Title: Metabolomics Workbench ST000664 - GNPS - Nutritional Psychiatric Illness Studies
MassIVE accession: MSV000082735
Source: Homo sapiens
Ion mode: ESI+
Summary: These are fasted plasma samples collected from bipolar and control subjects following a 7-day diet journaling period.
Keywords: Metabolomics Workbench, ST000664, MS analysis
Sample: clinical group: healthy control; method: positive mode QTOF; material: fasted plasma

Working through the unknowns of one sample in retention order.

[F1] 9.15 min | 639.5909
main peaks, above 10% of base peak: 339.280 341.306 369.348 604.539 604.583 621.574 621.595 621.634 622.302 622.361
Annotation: Ion formula probably C40H79O5+.

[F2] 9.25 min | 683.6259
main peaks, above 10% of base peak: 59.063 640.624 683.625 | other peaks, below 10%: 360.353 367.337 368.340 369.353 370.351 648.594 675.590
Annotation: Losses from the precursor: H2O + NH3 to 648.594, HNCO to 640.624.

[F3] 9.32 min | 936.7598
main peaks, above 10% of base peak: 591.500 [C37H67O5+] 637.478 878.688 [C55H92NO7+] 919.739 [C59H99O7+] 936.765 [C59H102NO7+ precursor] | other peaks, below 10%: 311.236 [C22H31O+] 575.493 649.516 [C43H69O4+] 742.604 [C46H80NO6+] 876.638
Annotation: Ion formula probably C59H102NO7+. A better scan would help confirm this.

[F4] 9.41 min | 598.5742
main peaks, above 10% of base peak: 297.279 [C19H37O2+] 325.312 [C21H41O2+] 598.574 [C37H76NO4+ precursor] | other peaks, below 10%: 581.550 [C37H73O4+]
Annotation: Likely formula C37H72O4 ([M+NH4]+, ion C37H76NO4+). Likely class: Fatty Acyls.
Ranked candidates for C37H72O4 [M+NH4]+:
  18% 2-hexadecanoyloxypropyl octadecanoate, CCCCCCCCCCCCCCCCCC(=O)OCC(C)OC(=O)CCCCCCCCCCCCCCC
  18% 1-hexadecanoyloxypropan-2-yl octadecanoate, CCCCCCCCCCCCCCCCCC(=O)OC(C)COC(=O)CCCCCCCCCCCCCCC
  4% 3-hexadecanoyloxypropyl octadecanoate, CCCCCCCCCCCCCCCCCC(=O)OCCCOC(=O)CCCCCCCCCCCCCCC
  60% none of these

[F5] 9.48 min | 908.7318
main peaks, above 10% of base peak: 597.485 [C39H65O4+] 599.501 [C39H67O4+] 891.701 908.731 [C57H98NO7+ precursor] | other peaks, below 10%: 573.489 [C37H65O4+] 601.515 611.467 [C39H63O5+] 621.480 623.503 [C41H67O4+] 649.508 [C39H69O7+]
Annotation: Likely formula C57H94O7 ([M+NH4]+, ion C57H98NO7+). Likely class: Glycerolipids.

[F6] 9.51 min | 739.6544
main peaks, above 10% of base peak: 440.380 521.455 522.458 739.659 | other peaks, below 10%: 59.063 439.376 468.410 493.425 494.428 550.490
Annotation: Ion formula probably C44H87N2O6+. A better scan would help confirm this.

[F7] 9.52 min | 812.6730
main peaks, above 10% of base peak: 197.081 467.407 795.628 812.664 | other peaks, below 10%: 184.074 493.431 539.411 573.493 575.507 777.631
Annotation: No annotation.

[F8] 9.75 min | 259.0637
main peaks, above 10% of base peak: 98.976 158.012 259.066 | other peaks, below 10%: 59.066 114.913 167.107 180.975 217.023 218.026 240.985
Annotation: Likely iron adduct ion: FeC13H17NO+.

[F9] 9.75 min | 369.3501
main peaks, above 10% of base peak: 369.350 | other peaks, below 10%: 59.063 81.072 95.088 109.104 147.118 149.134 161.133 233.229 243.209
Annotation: The ion is C27H45+. A better scan would help confirm this.

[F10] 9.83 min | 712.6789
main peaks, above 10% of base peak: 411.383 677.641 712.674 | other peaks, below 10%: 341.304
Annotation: The ion is C44H90NO5+.

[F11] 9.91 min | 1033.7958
main peaks, above 10% of base peak: 195.035 797.656 948.709 [C62H94NO6+] 973.679 1033.793 [C67H105N2O6+ precursor] | other peaks, below 10%: 875.698 [C60H91O4+] 899.708 938.546 951.721 973.719 [C64H95NO6+•]
Annotation: Ion formula probably C67H105N2O6+. This ion alone may not settle the call.

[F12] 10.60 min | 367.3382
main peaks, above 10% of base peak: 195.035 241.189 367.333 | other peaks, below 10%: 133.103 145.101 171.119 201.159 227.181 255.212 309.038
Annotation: Small ions: 133.103 C10H13+.

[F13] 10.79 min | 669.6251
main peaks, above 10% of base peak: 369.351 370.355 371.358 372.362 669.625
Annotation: Formula candidates: C44H81N2O2+ (score 0.12, explains 87%).

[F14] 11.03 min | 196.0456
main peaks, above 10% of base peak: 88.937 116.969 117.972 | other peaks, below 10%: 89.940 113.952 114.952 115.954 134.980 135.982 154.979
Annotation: Likely inorganic or metal-containing ion. A better scan would help confirm this.

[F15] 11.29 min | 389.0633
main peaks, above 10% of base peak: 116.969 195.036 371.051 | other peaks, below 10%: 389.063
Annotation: The ion at 195.036 would be the monomer if this is a proton-bound dimer. Formula candidates: C15H15F2N2O6S+ (score 0.12, explains 96%).

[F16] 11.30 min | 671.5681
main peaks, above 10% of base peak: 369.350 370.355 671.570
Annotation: Ion formula probably C45H76NaO2+.

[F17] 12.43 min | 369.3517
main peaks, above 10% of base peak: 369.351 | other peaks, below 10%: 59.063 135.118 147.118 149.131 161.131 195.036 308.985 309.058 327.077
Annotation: Ion formula probably C27H45+.

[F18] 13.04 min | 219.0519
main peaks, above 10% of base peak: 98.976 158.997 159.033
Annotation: Likely metal adduct ion.

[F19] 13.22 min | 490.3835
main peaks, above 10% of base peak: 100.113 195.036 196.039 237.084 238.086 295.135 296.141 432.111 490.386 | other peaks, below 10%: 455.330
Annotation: Small ions: 100.113 C6H14N+.

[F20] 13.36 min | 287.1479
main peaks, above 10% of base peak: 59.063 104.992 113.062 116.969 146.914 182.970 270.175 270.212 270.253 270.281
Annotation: Ion formula probably C14H23O6+. This ion alone may not settle the call.

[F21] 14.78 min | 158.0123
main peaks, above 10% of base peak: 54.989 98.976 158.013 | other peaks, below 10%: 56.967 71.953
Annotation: Likely inorganic or metal-containing ion.

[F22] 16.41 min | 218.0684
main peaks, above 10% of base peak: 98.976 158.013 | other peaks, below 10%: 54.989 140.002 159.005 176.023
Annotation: Likely calcium adduct ion: CaC5H17NO4Na+.

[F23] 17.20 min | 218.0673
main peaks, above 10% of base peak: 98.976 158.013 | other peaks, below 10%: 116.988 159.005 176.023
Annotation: Likely calcium adduct ion: CaC5H17NO4Na+.

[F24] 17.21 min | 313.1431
main peaks, above 10% of base peak: 91.055 [C7H7+] 149.023 [C8H5O3+] 205.087 [C12H13O3+] 313.141 [C19H21O4+ precursor] | other peaks, below 10%: 59.063 105.031 121.028 [C7H5O2+] 226.990 295.088 296.188
Annotation: Tentatively Benzyl butyl phthalate, CCCCOC(=O)c1ccccc1C(=O)OCc1ccccc1 or a related isomer (C19H20O4, [M+H]+). The call may need more than this one scan.
Ranked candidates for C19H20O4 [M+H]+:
  53% Benzyl butyl phthalate, CCCCOC(=O)c1ccccc1C(=O)OCc1ccccc1
  47% none of these

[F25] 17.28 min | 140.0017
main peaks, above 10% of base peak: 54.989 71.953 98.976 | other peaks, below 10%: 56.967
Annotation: Likely inorganic or metal-containing ion.

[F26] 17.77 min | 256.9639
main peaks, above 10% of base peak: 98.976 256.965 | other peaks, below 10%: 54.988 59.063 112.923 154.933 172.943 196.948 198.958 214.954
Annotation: Likely inorganic or metal-containing ion.

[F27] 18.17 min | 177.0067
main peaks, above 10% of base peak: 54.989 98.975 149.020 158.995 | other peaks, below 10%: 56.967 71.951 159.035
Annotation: Likely metal adduct ion.

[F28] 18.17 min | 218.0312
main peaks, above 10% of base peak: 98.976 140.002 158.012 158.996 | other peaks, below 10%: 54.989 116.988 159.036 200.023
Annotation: Likely calcium adduct ion: CaC6H12NO5+.

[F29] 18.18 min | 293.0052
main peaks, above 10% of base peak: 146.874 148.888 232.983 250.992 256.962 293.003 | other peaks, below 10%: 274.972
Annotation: Likely inorganic or metal-containing ion.

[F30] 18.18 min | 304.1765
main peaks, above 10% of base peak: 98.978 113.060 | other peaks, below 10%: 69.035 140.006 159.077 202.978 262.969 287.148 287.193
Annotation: Formula candidates: C14H26NO6+ (score 0.24, explains 47%).

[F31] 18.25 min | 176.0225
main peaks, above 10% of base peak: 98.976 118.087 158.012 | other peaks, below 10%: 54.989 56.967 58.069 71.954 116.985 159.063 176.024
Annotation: Losses from the precursor: H2O to 158.012.

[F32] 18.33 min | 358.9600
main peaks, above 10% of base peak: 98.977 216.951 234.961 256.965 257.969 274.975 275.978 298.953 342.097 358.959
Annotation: Likely inorganic or metal-containing ion.
